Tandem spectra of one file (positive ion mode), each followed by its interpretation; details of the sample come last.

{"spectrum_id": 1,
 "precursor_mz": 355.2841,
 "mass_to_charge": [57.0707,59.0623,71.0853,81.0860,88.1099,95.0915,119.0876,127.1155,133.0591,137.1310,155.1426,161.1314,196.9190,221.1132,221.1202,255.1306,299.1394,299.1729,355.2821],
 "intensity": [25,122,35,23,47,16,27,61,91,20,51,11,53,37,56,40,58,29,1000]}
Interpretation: Ion formula probably C21H39O4+. The call may need more than this one scan. Elutes at 1.4 min.

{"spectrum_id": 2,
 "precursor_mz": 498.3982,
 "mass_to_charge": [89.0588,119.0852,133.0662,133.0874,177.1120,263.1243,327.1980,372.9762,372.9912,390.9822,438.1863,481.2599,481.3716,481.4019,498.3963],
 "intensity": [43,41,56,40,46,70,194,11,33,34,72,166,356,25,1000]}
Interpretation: Mass differences fit NH3 to 481.3716. Small ions: 119.0852 C9H11+, 89.0588 C4H9O2+. No confident formula. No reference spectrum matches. Elutes at 1.4 min.

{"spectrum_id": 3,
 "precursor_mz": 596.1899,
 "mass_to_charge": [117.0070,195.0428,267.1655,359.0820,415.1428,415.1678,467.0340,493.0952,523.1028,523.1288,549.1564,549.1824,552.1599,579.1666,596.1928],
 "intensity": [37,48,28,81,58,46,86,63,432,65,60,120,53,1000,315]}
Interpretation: Mass differences fit NH3 to 579.1666. No confident formula. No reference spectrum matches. Elutes at 1.5 min.

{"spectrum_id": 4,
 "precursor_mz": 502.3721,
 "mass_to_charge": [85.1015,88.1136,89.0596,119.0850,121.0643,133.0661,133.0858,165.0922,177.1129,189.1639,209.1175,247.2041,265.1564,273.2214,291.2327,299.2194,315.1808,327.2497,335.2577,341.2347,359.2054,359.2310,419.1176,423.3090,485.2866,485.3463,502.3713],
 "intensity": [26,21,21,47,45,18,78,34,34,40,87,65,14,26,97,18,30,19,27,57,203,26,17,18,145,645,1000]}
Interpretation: Ion C27H52NO7+, likely [M+NH4]+ of C27H48O7; structure open. Elutes at 1.5 min.
Possible structures for C27H48O7 [M+NH4]+ (probability): CCCCCCC(C)(C)c1ccc(OCCOCCOCCOCCOCCOCCO)cc1 13% | CCCCCCCCCc1ccc(OCCOCCOCCOCCOCCOCCO)cc1 12% | not listed 75%
Peak assignments: m/z 119.0850 C9H11+ | m/z 121.0643 C8H9O+ | m/z 165.0922 C10H13O2+ | m/z 189.1639 C14H21+ | m/z 209.1175 C12H17O3+ | m/z 273.2214 C19H29O+ | m/z 315.1808 C16H27O6+ | m/z 341.2347 C19H33O5+ | m/z 359.2054 C18H31O7+ | m/z 485.3463 C27H49O7+ | m/z 502.3713 precursor

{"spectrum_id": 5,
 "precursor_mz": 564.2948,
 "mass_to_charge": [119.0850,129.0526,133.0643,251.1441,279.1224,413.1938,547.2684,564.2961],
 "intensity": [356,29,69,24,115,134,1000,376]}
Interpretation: Ion formula probably C33H42NO7+. Elutes at 1.5 min.
Peak assignments: m/z 119.0850 C9H11+ | m/z 133.0643 C9H9O+ | m/z 279.1224 C15H19O5+ | m/z 413.1938 C24H29O6+ | m/z 547.2684 C33H39O7+ | m/z 564.2961 precursor

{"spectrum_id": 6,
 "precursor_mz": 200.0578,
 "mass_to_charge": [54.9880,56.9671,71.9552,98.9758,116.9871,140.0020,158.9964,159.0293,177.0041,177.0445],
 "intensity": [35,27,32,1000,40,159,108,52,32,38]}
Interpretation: Reads as calcium adduct ion (CaC7H14NO3+). Elutes at 1.5 min.

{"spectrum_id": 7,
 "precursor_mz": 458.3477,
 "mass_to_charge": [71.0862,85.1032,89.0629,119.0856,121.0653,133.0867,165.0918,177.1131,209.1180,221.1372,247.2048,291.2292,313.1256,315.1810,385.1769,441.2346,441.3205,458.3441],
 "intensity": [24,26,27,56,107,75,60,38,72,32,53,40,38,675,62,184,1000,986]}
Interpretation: Mass differences fit NH3 to 441.3205. Ranked ion formulas (unconfirmed): C25H48NO6+, score 0.87. The first would be C25H44O6 as [M+NH4]+. If C25H48NO6+: main product ions: 441.3205 C25H45O6+, 315.1810 C16H27O6+, 247.2048 C17H27O+, 209.1180 C12H17O3+, 165.0918 C10H13O2+, 121.0653 C8H9O+, 119.0856 C9H11+. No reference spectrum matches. Elutes at 1.5 min.

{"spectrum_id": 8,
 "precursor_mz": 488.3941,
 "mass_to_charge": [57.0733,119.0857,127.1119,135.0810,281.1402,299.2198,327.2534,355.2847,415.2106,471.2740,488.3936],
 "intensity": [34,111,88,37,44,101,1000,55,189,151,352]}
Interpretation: Ion formula probably C27H54NO6+. Elutes at 1.5 min.
Peak assignments: m/z 119.0857 C9H11+ | m/z 127.1119 C8H15O+ | m/z 327.2534 C19H35O4+ | m/z 355.2847 C21H39O4+ | m/z 488.3936 precursor

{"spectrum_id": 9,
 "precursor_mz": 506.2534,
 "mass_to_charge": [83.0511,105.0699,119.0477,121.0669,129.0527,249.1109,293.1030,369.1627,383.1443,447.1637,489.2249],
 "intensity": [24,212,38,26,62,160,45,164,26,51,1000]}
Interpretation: Ion formula probably C30H36NO6+. Elutes at 1.5 min.
Peak assignments: m/z 105.0699 C8H9+ | m/z 249.1109 C14H17O4+ | m/z 293.1030 C15H17O6+ | m/z 489.2249 C30H33O6+

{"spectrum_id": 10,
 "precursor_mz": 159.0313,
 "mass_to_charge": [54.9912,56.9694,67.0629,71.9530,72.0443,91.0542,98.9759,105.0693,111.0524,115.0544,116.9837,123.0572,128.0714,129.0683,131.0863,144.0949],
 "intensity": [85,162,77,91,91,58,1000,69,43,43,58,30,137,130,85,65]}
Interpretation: Reads as inorganic or metal-containing ion. Elutes at 1.6 min.

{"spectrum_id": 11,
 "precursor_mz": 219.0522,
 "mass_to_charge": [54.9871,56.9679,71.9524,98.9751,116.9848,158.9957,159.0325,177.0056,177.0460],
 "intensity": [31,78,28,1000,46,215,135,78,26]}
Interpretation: Reads as metal adduct ion. Elutes at 1.6 min.

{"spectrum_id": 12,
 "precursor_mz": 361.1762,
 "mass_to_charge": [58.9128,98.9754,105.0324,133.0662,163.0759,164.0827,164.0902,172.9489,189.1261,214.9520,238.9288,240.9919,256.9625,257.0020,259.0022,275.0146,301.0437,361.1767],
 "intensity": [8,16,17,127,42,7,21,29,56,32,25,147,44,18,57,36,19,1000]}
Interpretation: Ion formula C22H26NaO3+; adduct and structure open. This ion alone may not settle the call. Elutes at 1.6 min.

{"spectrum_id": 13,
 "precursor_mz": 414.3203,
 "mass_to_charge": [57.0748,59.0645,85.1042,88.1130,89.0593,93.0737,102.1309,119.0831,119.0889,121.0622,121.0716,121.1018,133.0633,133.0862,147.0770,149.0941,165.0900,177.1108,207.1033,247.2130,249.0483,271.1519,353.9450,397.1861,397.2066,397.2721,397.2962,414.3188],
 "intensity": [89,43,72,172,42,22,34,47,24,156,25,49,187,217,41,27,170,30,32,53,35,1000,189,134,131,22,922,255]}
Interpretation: Ion formula C23H44NO5+; adduct and structure open. A better scan would help confirm this. Elutes at 1.6 min.

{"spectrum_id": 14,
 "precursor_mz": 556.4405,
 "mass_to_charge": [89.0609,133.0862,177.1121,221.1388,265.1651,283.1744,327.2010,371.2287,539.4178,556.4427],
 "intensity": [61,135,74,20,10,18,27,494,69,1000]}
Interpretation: Likely Octaethylene glycol monododecyl ether, CCCCCCCCCCCCOCCOCCOCCOCCOCCOCCOCCOCCO or a close isomer (C28H58O9, [M+NH4]+). Likely class: Organooxygen compounds. Elutes at 1.6 min.
Possible structures for C28H58O9 [M+NH4]+ (probability): Octaethylene glycol monododecyl ether, CCCCCCCCCCCCOCCOCCOCCOCCOCCOCCOCCOCCO 71% | not listed 29%
Peak assignments: m/z 89.0609 C4H9O2+ | m/z 133.0862 C6H13O3+ | m/z 177.1121 C8H17O4+ | m/z 221.1388 C10H21O5+ | m/z 327.2010 C14H31O8+ | m/z 371.2287 C16H35O9+ | m/z 539.4178 C28H59O9+ | m/z 556.4427 precursor

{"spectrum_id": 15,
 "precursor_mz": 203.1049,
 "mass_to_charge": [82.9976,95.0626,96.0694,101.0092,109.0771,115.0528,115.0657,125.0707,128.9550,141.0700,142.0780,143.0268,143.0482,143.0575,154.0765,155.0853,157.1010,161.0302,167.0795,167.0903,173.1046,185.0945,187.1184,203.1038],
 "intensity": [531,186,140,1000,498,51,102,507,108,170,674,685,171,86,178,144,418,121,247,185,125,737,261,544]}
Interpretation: Ion formula probably C11H16NaO2+. The call may need more than this one scan. Much of the strong signal is not assigned to this ion. Elutes at 1.6 min.

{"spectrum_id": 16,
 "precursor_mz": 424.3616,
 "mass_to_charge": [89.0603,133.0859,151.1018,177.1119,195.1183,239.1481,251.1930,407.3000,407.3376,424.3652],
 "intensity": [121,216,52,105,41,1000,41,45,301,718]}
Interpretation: Likely Laureth-5, CCCCCCCCCCCCOCCOCCOCCOCCOCCO or a close isomer (C22H46O6, [M+NH4]+). Likely class: Organooxygen compounds. Elutes at 1.6 min.
Possible structures for C22H46O6 [M+NH4]+ (probability): Laureth-5, CCCCCCCCCCCCOCCOCCOCCOCCOCCO 78% | CCCCCCCCCCC(C)OCCOCCOCCOCCOCCO 4% | not listed 18%
Peak assignments: m/z 239.1481 C10H23O6+ | m/z 407.3376 C22H47O6+ | m/z 424.3652 precursor

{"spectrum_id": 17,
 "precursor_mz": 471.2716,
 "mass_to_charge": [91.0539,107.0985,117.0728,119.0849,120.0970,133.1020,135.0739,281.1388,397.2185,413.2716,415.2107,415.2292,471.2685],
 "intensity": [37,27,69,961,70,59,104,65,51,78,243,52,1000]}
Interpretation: Mass differences fit C4H8 to 415.2107. Small ions: 133.1020 C10H13+. Ranked ion formulas (unconfirmed): C28H39O6+, score 0.29. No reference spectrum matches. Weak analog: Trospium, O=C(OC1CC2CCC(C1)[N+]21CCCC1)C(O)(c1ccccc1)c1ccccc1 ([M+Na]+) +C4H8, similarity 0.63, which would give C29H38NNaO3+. Elutes at 1.8 min.

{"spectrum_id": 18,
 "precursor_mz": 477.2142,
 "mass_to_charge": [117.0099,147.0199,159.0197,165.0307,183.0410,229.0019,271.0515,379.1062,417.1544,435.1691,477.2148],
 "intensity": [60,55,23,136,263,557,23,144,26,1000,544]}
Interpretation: Ion formula probably C22H39O7P2+. Likely class: Benzene and substituted derivatives. Elutes at 1.8 min.
Peak assignments: m/z 147.0199 C5H8O3P+ | m/z 165.0307 C5H10O4P+ | m/z 229.0019 C5H11O6P2+ | m/z 379.1062 C15H25O7P2+ | m/z 435.1691 C19H33O7P2+ | m/z 477.2148 precursor

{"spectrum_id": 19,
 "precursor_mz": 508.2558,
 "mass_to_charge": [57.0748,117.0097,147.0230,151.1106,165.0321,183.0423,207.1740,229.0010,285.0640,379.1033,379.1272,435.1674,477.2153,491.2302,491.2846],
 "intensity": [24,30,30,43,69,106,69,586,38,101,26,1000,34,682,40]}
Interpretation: Ion formula probably C23H44NO7P2+. Elutes at 1.8 min.
Peak assignments: m/z 165.0321 C5H10O4P+ | m/z 207.1740 C14H23O+ | m/z 435.1674 C19H33O7P2+ | m/z 491.2302 C23H41O7P2+

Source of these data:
Sample origin: Homo sapiens
Study design: Human vitreous was collected during surgery from patients with different eye diseases and profiled for amino acids and lipids. The design compares diagnosis groups: epiretinal membrane, proliferative diabetic retinopathy and retinal detachment. No treatments were applied.
Sample: material: vitreous body; method: positive mode; clinical group: proliferative diabetic retinopathy
Dataset: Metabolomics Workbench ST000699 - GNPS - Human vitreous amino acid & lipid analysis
